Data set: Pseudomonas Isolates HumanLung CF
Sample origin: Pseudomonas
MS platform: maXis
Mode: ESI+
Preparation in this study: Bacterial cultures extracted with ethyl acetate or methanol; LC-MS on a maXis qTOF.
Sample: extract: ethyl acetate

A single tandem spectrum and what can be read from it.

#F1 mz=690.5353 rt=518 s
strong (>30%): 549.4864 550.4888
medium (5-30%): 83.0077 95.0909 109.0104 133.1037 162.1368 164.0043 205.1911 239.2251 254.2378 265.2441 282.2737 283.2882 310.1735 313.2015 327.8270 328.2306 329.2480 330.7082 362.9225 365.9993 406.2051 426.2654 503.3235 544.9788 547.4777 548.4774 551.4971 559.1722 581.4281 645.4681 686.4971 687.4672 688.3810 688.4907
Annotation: Tentative composition C38H75NO7P+. The selected precursor is its M+2 isotope peak. Confidence 0.61.
